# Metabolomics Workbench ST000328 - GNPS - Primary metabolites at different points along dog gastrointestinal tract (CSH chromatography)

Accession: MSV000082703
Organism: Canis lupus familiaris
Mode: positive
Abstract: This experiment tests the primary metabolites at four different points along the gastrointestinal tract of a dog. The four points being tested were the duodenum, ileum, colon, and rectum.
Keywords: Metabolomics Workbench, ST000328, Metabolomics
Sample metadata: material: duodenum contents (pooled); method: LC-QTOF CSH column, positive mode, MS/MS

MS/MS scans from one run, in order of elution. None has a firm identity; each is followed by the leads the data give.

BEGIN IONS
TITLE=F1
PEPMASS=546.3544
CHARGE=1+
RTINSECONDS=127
57.0672 5
71.0864 11 C5H11+
86.0970 27 C5H12N+
146.9814 100 C2H5NaO4P+
165.1653 8
285.8238 5
341.3041 81 C21H41O3+
487.2798 88 C23H45NaO7P+ loss of C3H9N
487.3867 5
546.3513 22 C26H54NNaO7P+ (precursor)
END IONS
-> C26H54NNaO7P+; most likely C26H54NO7P as [M+Na]+. No structure assigned. Confidence 0.95.

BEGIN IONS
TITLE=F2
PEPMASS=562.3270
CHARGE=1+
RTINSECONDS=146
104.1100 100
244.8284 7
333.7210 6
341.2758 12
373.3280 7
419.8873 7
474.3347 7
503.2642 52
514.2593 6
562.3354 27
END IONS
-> Best ion formula, uncertain: C26H54KNO7P+. Another ion of the same compound would help confirm this. Some main peaks are unassigned, so the spectrum may be mixed.

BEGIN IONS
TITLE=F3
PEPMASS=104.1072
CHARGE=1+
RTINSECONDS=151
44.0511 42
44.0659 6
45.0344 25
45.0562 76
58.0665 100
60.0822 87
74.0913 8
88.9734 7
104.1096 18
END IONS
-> Composition C5H14NO+; not identified further. This scan alone may not settle the call.

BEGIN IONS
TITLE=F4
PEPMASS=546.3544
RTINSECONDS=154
57.0681 18
104.1082 68
104.1384 10
146.9831 17
354.2964 7 C19H41NNaO3+
443.2689 16
487.2801 100 C23H45NaO7P+ loss of C3H9N
488.2830 5
488.6789 10
490.4460 5
END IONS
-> Probably LPC 18:0, C26H54NO7P, as [M+Na]+. Confidence 0.89.

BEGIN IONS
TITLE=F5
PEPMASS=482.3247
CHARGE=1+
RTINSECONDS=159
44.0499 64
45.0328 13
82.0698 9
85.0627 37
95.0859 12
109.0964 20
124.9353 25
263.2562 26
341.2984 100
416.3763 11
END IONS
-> Low-mass fragments fit 95.0859 C7H11+, 45.0328 C2H5O+, 44.0499 C2H6N+. No formula scored well. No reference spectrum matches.

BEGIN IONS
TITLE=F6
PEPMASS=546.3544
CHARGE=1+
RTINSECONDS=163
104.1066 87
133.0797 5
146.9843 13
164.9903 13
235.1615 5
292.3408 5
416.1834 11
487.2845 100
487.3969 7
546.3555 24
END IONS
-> Composition C26H54NNaO7P+; not identified further. This scan alone may not settle the call.

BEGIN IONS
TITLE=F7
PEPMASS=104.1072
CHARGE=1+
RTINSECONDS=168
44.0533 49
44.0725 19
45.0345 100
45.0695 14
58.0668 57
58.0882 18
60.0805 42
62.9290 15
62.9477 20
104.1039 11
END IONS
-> Composition C5H14NO+; not identified further. Some main peaks are unassigned, so the spectrum may be mixed.

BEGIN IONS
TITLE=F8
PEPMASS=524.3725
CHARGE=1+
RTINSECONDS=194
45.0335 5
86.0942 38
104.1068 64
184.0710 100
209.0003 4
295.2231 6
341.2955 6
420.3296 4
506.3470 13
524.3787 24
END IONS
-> Composition C26H55NO7P+; not identified further. This scan alone may not settle the call.

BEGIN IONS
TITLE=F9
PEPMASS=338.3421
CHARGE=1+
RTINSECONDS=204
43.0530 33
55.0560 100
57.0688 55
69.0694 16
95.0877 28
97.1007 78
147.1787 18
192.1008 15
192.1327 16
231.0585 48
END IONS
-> Best ion formula, uncertain: C22H44NO+. This scan alone may not settle the call. Some main peaks are unassigned, so the spectrum may be mixed.

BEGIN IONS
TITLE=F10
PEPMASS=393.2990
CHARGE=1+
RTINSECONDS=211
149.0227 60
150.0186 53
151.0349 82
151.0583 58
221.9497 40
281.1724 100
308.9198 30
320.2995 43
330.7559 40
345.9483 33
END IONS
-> Tentatively Di(2-ethylhexyl) adipate, CCCCC(CC)COC(=O)CCCCC(=O)OCC(CC)CCCC or a related isomer (C22H42O4, [M+Na]+).

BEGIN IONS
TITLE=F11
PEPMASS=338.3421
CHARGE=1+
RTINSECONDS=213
41.0395 15 C3H5+
43.0180 11 C2H3O+
59.0610 16
67.0550 23 C5H7+
71.0821 11
88.0777 23
95.0845 24
111.0845 13
256.2622 100 C16H34NO+ loss of C6H10
338.3465 15
END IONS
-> C22H44NO+; most likely C22H43NO as [M+H]+. No structure assigned. Confidence 0.79.

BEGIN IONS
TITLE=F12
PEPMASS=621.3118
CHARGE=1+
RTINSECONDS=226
57.0703 12 C4H9+
213.1591 15
223.0505 19 C4H17O6P2+
271.2048 29 C19H27O+
279.1132 26
433.1598 12
453.1229 23 C21H27O7P2+
509.1888 100
565.2445 20 C29H43O7P2+ loss of C4H8
621.3091 61 C33H51O7P2+ (precursor)
END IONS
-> C33H51O7P2+; most likely C33H50O7P2 as [M+H]+. No structure assigned. Confidence 0.91.
Structure candidates for C33H50O7P2 [M+H]+, most likely first: CC(C)(C)c1ccc(OP2OCC3(CO2)COP(=O)(Oc2ccc(C(C)(C)C)cc2C(C)(C)C)OC3)c(C(C)(C)C)c1: 0.30; CC(C)(C)c1ccc(OP2(=O)OCC3(CO2)COP(=O)(c2ccc(C(C)(C)C)cc2C(C)(C)C)OC3)c(C(C)(C)C)c1 (in silico): 0.04; other: 0.66

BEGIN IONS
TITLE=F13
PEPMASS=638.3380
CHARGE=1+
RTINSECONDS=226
45.0310 11
241.1905 17
271.2054 19 C19H27O+
279.1113 25 C8H25O6P2+
335.1771 33 C19H28O3P+
453.1193 26
509.1844 100 C25H35O7P2+
565.2510 59 C29H43O7P2+ loss of C4H11N
566.2468 11 C28H42NO7P2+ loss of C5H12
621.3115 82 C33H51O7P2+ loss of NH3
END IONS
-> Best ion formula, uncertain: C33H54NO7P2+. Confidence 0.59.
Structure candidates for C33H50O7P2 [M+NH4]+, most likely first: CC(C)(C)c1ccc(OP2OCC3(CO2)COP(=O)(Oc2ccc(C(C)(C)C)cc2C(C)(C)C)OC3)c(C(C)(C)C)c1: 0.39; other: 0.61

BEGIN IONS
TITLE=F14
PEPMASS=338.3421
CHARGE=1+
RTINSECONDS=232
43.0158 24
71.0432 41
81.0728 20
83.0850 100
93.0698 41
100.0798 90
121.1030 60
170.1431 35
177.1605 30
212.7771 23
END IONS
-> Best ion formula, uncertain: C22H44NO+. Some main peaks are unassigned, so the spectrum may be mixed.

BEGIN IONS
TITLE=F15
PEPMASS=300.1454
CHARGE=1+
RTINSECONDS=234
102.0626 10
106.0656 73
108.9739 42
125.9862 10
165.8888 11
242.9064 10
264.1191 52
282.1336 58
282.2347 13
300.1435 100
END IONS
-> Neutral losses: H2O to 282.1336. Low-mass fragments fit 106.0656 C7H8N+. No formula scored well. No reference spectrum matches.

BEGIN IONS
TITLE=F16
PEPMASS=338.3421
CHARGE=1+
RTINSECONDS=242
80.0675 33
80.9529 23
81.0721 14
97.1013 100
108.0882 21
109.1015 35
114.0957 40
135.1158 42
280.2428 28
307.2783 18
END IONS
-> Best ion formula, uncertain: C22H44NO+. Some main peaks are unassigned, so the spectrum may be mixed.

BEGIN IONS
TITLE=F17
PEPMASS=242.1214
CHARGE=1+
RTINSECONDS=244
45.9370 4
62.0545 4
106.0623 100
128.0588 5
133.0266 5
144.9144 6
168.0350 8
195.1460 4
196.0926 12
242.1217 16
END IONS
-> Best ion formula, uncertain: C12H20NO2S+. This scan alone may not settle the call. Some main peaks are unassigned, so the spectrum may be mixed.

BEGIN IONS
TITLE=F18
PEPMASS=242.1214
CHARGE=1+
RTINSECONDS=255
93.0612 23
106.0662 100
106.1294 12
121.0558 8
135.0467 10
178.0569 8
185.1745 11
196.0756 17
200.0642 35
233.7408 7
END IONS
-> Best ion formula, uncertain: C12H20NO2S+. This scan alone may not settle the call.

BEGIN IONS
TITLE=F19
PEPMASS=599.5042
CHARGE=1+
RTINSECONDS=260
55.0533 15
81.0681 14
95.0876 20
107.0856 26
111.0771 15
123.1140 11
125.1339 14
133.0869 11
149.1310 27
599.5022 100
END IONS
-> Best ion formula, uncertain: C39H67O4+.

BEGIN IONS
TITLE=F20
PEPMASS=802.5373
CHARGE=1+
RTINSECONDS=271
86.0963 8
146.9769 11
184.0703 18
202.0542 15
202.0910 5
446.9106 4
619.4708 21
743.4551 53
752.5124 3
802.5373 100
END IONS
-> Composition C44H78NNaO8P+; not identified further.

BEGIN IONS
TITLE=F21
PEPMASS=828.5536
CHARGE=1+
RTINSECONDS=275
79.0549 1
86.0964 4 C5H12N+
146.9817 4 C2H5NaO4P+
645.4857 21
646.4862 2
769.4760 33 C43H71NaO8P+ loss of C3H9N
770.4739 6 C42H70NNaO8P+ loss of C4H10
828.5493 100 C46H80NNaO8P+ (precursor)
END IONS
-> C46H80NNaO8P+; most likely C46H80NO8P as [M+Na]+. No structure assigned. Confidence 0.87.

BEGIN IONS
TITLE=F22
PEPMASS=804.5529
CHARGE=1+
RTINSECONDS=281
86.0963 7 C5H12N+
146.9803 5
599.4958 2
621.4828 18
745.4746 46 C41H71NaO8P+ loss of C3H9N
746.4787 5
804.5505 100 C44H80NNaO8P+ (precursor)
END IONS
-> C44H80NNaO8P+; most likely C44H80NO8P as [M+Na]+. No structure assigned. Class: Glycerophospholipids. Confidence 0.71.

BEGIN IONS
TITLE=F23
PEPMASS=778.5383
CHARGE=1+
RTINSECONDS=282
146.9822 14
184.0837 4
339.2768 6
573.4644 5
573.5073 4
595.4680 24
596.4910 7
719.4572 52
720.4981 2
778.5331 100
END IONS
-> Best ion formula, uncertain: C42H78NNaO8P+.

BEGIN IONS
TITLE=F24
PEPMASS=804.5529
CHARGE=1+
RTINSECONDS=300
86.0969 3 C5H12N+
146.9828 3
599.4943 5
621.4835 20
745.4759 45 C41H71NaO8P+ loss of C3H9N
804.5524 100 C44H80NNaO8P+ (precursor)
END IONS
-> C44H80NNaO8P+; most likely C44H80NO8P as [M+Na]+. No structure assigned. Confidence 0.72.

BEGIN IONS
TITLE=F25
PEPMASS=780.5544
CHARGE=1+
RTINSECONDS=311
86.0984 5
146.9853 8
184.0692 5
441.2209 5
575.4974 4
597.4879 39
598.4811 4
721.4781 54 C39H71NaO8P+ loss of C3H9N
722.4752 5 C38H70NNaO8P+ loss of C4H10
780.5532 100 C42H80NNaO8P+ (precursor)
END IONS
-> C42H80NNaO8P+; most likely C42H80NO8P as [M+Na]+. No structure assigned. Class: Glycerophospholipids. This scan alone may not settle the call. Confidence 0.85.

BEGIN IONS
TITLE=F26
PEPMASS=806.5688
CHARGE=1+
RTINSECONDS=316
86.0965 4 C5H12N+
93.0676 1
146.9798 10
465.2249 1
601.5264 5
623.5004 21
747.4922 33 C41H73NaO8P+ loss of C3H9N
747.7127 2
748.4984 1
806.5663 100 C44H82NNaO8P+ (precursor)
END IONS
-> Probably PC 36:3, C44H82NO8P, as [M+Na]+. Confidence 0.81.

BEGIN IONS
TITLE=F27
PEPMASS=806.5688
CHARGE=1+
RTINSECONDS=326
86.0938 4
146.9770 5
184.0710 3
623.5034 13
639.6996 5
735.5073 5 C46H72O5P+ loss of H9NO3
747.4929 19 C43H72O8P+ loss of C3H9N
757.5168 6 C45H74O7P+ loss of CH7NO
794.5688 5
806.5670 100 C46H81NO8P+ (precursor)
END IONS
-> Probably PC 38:6, C46H80NO8P, as [M+H]+. Confidence 0.76.

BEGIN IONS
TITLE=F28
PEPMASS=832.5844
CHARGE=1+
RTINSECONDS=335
86.0967 5 C5H12N+
146.9812 6 C2H5NaO4P+
341.3094 1
627.5289 1
649.5184 18
650.5235 2
773.5087 35 C43H75NaO8P+ loss of C3H9N
773.7649 1
774.5202 2
832.5823 100 C46H84NNaO8P+ (precursor)
END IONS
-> C46H84NNaO8P+; most likely C46H84NO8P as [M+Na]+. No structure assigned. This scan alone may not settle the call. Confidence 0.71.

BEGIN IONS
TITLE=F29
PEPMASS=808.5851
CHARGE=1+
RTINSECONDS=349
69.0720 2
86.0939 4
146.9809 8 C2H5NaO4P+
603.5291 3
625.5128 14
626.5029 1
749.5112 23 C41H75NaO8P+ loss of C3H9N
749.7754 1
750.5154 2
808.5817 100 C44H84NNaO8P+ (precursor)
END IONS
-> Composition C44H84NNaO8P+; not identified further. Confidence 0.95.

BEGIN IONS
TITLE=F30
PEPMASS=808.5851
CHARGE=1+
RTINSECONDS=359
86.0943 11
124.9951 3
146.9850 5 C4H4O4P+
184.0698 14
185.0795 3 C7H14NaO4+
460.4041 3
603.5194 4
625.5129 23
749.5051 30 C41H75NaO8P+ loss of C3H9N
808.5839 100 C44H84NNaO8P+ (precursor)
END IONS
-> Tentatively the lipid PC 36:2 (C44H84NO8P, [M+Na]+). Confidence 0.66.
